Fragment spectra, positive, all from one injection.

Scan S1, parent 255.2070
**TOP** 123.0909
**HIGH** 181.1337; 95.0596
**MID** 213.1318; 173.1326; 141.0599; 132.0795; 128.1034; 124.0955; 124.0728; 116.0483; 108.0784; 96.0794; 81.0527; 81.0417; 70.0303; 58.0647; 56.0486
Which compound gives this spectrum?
Low-mass fragments fit 58.0647 C3H8N+, 56.0486 C3H6N+. Candidate ion formulas, none certain: C14H27N2O2+ (59% of fragment height). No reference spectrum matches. Elutes at 1.3 min.

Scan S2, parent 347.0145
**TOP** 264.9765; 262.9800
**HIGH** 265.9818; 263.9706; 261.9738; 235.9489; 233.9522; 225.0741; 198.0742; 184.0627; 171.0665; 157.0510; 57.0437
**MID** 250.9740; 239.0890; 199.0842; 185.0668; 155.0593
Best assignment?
Low-mass fragments fit 57.0437 C2H5N2+. No confident formula. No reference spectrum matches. Elutes at 1.2 min.

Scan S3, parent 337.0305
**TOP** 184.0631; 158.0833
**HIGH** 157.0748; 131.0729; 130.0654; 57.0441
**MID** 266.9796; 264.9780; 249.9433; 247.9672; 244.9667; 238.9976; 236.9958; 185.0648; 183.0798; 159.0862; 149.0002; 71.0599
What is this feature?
Low-mass fragments fit 130.0654 C9H8N+, 71.0599 C3H7N2+, 57.0441 C2H5N2+. No confident formula. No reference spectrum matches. Elutes at 1.4 min.

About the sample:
Study organism: Marine sponges, algae and tunicates
Study design: The study prioritised one sponge extract containing a new alkaloid family.
Extract: n-BuOH partition of EtOH extract
Method: UPLC-QTOF MS/MS, Agilent 6545
Material: marine sponge n-BuOH extract
Title: Marine Specimens Lab
